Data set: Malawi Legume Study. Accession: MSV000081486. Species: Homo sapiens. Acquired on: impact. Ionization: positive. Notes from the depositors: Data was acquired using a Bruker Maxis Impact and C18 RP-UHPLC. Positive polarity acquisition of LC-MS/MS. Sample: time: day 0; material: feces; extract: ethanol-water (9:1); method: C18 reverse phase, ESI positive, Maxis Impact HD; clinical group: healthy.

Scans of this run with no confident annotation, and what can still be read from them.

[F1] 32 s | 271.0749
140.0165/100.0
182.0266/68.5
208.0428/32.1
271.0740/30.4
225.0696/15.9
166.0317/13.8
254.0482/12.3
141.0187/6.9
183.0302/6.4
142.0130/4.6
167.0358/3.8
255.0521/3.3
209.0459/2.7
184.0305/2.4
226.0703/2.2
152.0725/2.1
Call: Likely 3-(Cystein-S-yl)paracetamol, CC(=O)Nc1ccc(O)c(SCC(N)C(=O)O)c1 (C11H14N2O4S, [M+H]+). Class: Carboxylic acids and derivatives.
Candidates for C11H14N2O4S [M+H]+, with the chance of each: 3-(Cystein-S-yl)paracetamol, CC(=O)Nc1ccc(O)c(SCC(N)C(=O)O)c1, p=76%; not listed, p=24%
Peaks: 140.0165 = C6H6NOS+; 142.0130 = C5H4NO4+; 166.0317 = C8H8NOS+; 182.0266 = C8H8NO2S+ (piece *Sc1cc(NC(C)=O)ccc1O); 208.0428 = C10H10NO2S+; 225.0696 = C10H13N2O2S+; 254.0482 = C11H12NO4S+; 271.0740 = precursor

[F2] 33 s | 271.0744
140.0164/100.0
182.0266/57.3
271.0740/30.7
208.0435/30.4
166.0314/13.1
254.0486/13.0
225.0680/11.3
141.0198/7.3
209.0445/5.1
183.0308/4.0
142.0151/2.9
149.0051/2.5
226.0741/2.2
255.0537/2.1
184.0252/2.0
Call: Likely 3-(Cystein-S-yl)paracetamol, CC(=O)Nc1ccc(O)c(SCC(N)C(=O)O)c1 (C11H14N2O4S, [M+H]+). Class: Carboxylic acids and derivatives.
Candidates for C11H14N2O4S [M+H]+, with the chance of each: 3-(Cystein-S-yl)paracetamol, CC(=O)Nc1ccc(O)c(SCC(N)C(=O)O)c1, p=76%; not listed, p=24%
Peaks: 140.0164 = C6H6NOS+; 166.0314 = C8H8NOS+; 182.0266 = C8H8NO2S+ (piece *Sc1cc(NC(C)=O)ccc1O); 208.0435 = C10H10NO2S+; 225.0680 = C10H13N2O2S+; 254.0486 = C11H12NO4S+; 271.0740 = precursor

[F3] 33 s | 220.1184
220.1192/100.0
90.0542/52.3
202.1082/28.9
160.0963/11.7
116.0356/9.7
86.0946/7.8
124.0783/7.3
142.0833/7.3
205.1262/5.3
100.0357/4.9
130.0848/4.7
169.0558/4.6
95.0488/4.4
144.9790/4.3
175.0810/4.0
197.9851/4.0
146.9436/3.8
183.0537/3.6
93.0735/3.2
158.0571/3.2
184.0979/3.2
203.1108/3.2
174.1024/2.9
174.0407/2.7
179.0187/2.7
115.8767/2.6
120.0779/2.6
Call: [M+H]+ of C9H17NO5; best candidate, uncertain: pantothenic acid, CC(C)(CO)C(O)C(=O)NCCC(=O)O. A better scan would help confirm this.
Candidates for C9H17NO5 [M+H]+, with the chance of each: pantothenic acid, CC(C)(CO)C(O)C(=O)NCCC(=O)O, p=54%; 2-[(2,4-dihydroxy-3,3-dimethylbutanoyl)amino]propanoic acid, CC(NC(=O)C(O)C(C)(C)CO)C(=O)O, p=3%; not listed, p=43%
Peaks: 90.0542 = C3H8NO2+; 95.0488 = C6H7O+; 116.0356 = C4H6NO3+; 130.0848 = C6H12NO2+; 160.0963 = C7H14NO3+; 184.0979 = C9H14NO3+; 202.1082 = C9H16NO4+; 220.1192 = precursor

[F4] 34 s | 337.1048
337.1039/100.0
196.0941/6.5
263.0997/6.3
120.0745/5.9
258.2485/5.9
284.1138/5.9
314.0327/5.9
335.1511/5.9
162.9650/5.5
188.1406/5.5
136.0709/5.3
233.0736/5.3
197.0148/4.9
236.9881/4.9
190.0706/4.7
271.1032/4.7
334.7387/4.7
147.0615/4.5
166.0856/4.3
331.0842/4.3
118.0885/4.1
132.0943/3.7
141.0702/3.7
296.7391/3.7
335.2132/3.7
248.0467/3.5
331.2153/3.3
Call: Tentative composition C18H18NaO5+. This ion alone may not settle the call.

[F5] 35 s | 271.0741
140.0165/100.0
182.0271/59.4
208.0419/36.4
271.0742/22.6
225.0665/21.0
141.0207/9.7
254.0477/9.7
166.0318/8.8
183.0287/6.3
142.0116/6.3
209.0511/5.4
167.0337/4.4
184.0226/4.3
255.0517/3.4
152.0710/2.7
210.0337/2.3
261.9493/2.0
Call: Likely 3-(Cystein-S-yl)paracetamol, CC(=O)Nc1ccc(O)c(SCC(N)C(=O)O)c1 (C11H14N2O4S, [M+H]+). Class: Carboxylic acids and derivatives.
Candidates for C11H14N2O4S [M+H]+, with the chance of each: 3-(Cystein-S-yl)paracetamol, CC(=O)Nc1ccc(O)c(SCC(N)C(=O)O)c1, p=76%; not listed, p=24%
Peaks: 140.0165 = C6H6NOS+; 166.0318 = C8H8NOS+; 182.0271 = C8H8NO2S+ (piece *Sc1cc(NC(C)=O)ccc1O); 208.0419 = C10H10NO2S+; 254.0477 = C11H12NO4S+; 271.0742 = precursor

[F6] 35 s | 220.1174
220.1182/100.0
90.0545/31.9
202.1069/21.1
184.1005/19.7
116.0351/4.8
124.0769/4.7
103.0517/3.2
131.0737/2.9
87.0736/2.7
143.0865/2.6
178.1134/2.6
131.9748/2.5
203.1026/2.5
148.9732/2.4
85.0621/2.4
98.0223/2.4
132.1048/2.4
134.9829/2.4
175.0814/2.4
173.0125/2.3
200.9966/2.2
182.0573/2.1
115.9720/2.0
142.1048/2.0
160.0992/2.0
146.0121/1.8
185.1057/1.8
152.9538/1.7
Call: Likely pantothenic acid, CC(C)(CO)C(O)C(=O)NCCC(=O)O (C9H17NO5, [M+H]+). Class: Organooxygen compounds. A better scan would help confirm this.
Candidates for C9H17NO5 [M+H]+, with the chance of each: pantothenic acid, CC(C)(CO)C(O)C(=O)NCCC(=O)O, p=86%; not listed, p=14%
Peaks: 90.0545 = C3H8NO2+; 98.0223 = C4H4NO2+; 116.0351 = C4H6NO3+ (piece *C(=O)NCCC(=O)O); 124.0769 = C7H10NO+; 202.1069 = C9H16NO4+; 220.1182 = precursor

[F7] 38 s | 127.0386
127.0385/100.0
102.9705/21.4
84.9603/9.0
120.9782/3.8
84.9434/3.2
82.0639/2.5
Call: Tentative composition C6H7O3+. A better scan would help confirm this.

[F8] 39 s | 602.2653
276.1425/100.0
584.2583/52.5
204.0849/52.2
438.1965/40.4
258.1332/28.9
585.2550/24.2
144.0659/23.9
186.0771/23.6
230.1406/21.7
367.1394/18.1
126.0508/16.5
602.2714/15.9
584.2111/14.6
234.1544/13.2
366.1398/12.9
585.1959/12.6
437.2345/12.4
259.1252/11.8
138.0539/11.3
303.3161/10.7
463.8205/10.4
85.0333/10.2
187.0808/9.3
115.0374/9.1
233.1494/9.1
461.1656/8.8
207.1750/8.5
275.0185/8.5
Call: Tentative composition C24H44NO16+.
Candidates for C24H43NO16 [M+H]+, with the chance of each: CC(=O)NC1C(OC(C)(C)C)OC(CO)C(OC2OC(CO)C(O)C(OC3OC(CO)C(O)C(O)C3O)C2O)C1O, p=14%; CCCCOC1OC(CO)C(OC2OC(CO)C(OC3OC(CO)C(O)C(O)C3NC(C)=O)C(O)C2O)C(O)C1O, p=11%; CCCCOC1C(O)C(O)OC(CO)C1OC1OC(CO)C(OC2OC(CO)C(O)C(O)C2O)C(O)C1NC(C)=O, p=9%; CC(=O)NC1C(OC2C(O)C(C)OC(OC3C(O)C(C)OC(OC(CO)C(C)O)C3O)C2O)OC(CO)C(O)C1O, p=5%; not listed, p=61%
Peaks: 115.0374 = C5H7O3+; 138.0539 = C7H8NO2+; 144.0659 = C6H10NO3+; 186.0771 = C8H12NO4+; 204.0849 = C8H14NO5+; 207.1750 = C14H23O+; 230.1406 = C11H20NO4+; 258.1332 = C12H20NO5+; 275.0185 = C13H7O7+; 276.1425 = C12H22NO6+; 366.1398 = C14H24NO10+; 437.2345 = C20H37O10+; 438.1965 = C18H32NO11+; 584.2583 = C24H42NO15+; 602.2714 = precursor

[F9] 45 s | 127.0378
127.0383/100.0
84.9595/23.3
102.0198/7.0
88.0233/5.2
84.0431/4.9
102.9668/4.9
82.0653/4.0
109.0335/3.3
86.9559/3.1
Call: Tentative composition C6H7O3+. A better scan would help confirm this.

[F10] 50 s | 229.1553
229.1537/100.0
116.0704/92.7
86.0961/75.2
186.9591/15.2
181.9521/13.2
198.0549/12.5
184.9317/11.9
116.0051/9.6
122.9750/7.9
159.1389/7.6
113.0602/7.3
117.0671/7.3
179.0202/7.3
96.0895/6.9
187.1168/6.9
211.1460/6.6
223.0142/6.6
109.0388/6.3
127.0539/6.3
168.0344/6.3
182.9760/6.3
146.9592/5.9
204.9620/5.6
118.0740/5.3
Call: C11H21N2O3+; most likely C11H20N2O3 as [M+H]+. No structure assigned. Class: Carboxylic acids and derivatives. A better scan would help confirm this.
Candidates for C11H20N2O3 [M+H]+, with the chance of each: H-Ile-Pro-OH, CCC(C)C(N)C(=O)N1CCCC1C(=O)O, p=17%; Leucylproline, CC(C)CC(N)C(=O)N1CCCC1C(=O)O, p=13%; not listed, p=70%
Peaks: 86.0961 = C5H12N+; 109.0388 = C5H5N2O+; 113.0602 = C6H9O2+; 116.0704 = C5H10NO2+; 117.0671 = C4H9N2O2+; 159.1389 = C9H19O2+; 211.1460 = C11H19N2O2+; 229.1537 = precursor

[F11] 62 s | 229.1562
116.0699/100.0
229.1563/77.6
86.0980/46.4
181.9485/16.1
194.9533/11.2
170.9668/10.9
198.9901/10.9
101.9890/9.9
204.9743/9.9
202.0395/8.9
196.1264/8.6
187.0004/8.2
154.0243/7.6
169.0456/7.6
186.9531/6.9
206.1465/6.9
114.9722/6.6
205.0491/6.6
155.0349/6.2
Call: C11H21N2O3+; most likely C11H20N2O3 as [M+H]+. No structure assigned. Class: Carboxylic acids and derivatives. A better scan would help confirm this.
Candidates for C11H20N2O3 [M+H]+, with the chance of each: Leucylproline, CC(C)CC(N)C(=O)N1CCCC1C(=O)O, p=29%; H-Ile-Pro-OH, CCC(C)C(N)C(=O)N1CCCC1C(=O)O, p=12%; not listed, p=59%
Peaks: 86.0980 = C5H12N+; 116.0699 = C5H10NO2+; 229.1563 = precursor

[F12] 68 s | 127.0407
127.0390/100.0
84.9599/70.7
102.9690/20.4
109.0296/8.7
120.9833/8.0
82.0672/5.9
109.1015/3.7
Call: Tentative composition C6H7O3+.

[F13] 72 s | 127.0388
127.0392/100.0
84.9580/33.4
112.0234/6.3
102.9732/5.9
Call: Tentative composition C6H7O3+. A better scan would help confirm this.

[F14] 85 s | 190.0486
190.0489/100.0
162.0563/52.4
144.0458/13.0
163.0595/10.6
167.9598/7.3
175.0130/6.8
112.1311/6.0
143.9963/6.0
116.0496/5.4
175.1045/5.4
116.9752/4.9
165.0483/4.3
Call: C10H8NO3+; most likely C10H7NO3 as [M+H]+. No structure assigned. A better scan would help confirm this.
Candidates for C10H7NO3 [M+H]+, with the chance of each: Kynurenic acid, O=C(O)c1cc(=O)c2ccccc2[nH]1, p=25%; 8-hydroxy-2-quinolinecarboxylic acid, O=C(O)c1ccc2cccc(O)c2n1, p=7%; not listed, p=68%
Peaks: 116.0496 = C8H6N+; 144.0458 = C9H6NO+; 162.0563 = C9H8NO2+; 190.0489 = precursor

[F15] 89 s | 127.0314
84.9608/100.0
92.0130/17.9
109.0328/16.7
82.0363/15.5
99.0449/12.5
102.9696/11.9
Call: Reads as inorganic or metal-containing ion.

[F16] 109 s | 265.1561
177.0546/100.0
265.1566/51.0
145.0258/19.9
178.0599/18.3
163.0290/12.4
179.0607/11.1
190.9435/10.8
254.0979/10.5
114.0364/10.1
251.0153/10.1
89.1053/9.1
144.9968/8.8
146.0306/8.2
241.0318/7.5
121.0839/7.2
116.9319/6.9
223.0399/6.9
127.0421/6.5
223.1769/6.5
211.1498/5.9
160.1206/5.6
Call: Likely Feruloylputrescine, COc1cc(C=CC(=O)NCCCCN)ccc1O or a close isomer (C14H20N2O3, [M+H]+).

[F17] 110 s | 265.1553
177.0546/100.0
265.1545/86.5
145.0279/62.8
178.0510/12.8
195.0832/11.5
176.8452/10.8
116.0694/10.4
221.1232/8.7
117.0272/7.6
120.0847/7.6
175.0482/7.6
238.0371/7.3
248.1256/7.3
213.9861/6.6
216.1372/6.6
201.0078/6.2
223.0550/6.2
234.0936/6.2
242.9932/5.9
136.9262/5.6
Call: Likely Feruloylputrescine, COc1cc(C=CC(=O)NCCCCN)ccc1O (C14H20N2O3, [M+H]+).
Candidates for C14H20N2O3 [M+H]+, with the chance of each: Feruloylputrescine, COc1cc(C=CC(=O)NCCCCN)ccc1O, p=71%; COc1ccc(C=CC(=O)NCCCCN)cc1O, p=12%; not listed, p=17%
Peaks: 116.0694 = C5H10NO2+; 145.0279 = C9H5O2+; 177.0546 = C10H9O3+ feruloyl acylium; 178.0510 = C9H8NO3+; 248.1256 = C14H18NO3+; 265.1545 = precursor

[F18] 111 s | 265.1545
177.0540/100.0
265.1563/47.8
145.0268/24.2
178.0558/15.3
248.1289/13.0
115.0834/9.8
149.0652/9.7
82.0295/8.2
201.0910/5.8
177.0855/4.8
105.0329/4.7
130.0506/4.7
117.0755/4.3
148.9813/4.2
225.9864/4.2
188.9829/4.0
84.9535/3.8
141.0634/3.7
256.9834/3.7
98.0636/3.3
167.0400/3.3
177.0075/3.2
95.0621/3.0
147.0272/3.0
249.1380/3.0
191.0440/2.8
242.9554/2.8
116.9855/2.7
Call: [M+H]+ of C14H20N2O3; best candidate, uncertain: Feruloylputrescine, COc1cc(C=CC(=O)NCCCCN)ccc1O. A better scan would help confirm this.
Candidates for C14H20N2O3 [M+H]+, with the chance of each: Feruloylputrescine, COc1cc(C=CC(=O)NCCCCN)ccc1O, p=62%; COc1ccc(C=CC(=O)NCCCCN)cc1O, p=9%; not listed, p=29%
Peaks: 82.0295 = C4H4NO+; 105.0329 = C7H5O+; 130.0506 = C5H8NO3+; 145.0268 = C9H5O2+; 177.0540 = C10H9O3+; 201.0910 = C13H13O2+; 248.1289 = C14H18NO3+; 265.1563 = precursor

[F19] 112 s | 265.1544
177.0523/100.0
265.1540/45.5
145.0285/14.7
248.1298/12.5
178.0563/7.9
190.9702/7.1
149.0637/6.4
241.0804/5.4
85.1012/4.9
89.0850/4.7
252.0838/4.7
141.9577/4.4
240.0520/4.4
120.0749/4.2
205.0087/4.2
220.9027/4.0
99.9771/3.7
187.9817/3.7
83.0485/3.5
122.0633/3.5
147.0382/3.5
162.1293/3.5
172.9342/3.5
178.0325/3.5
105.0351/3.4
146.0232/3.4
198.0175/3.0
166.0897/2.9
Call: Ion formula C14H21N2O3+; adduct and structure open. A better scan would help confirm this. Some main peaks are unassigned, so the spectrum may be mixed.
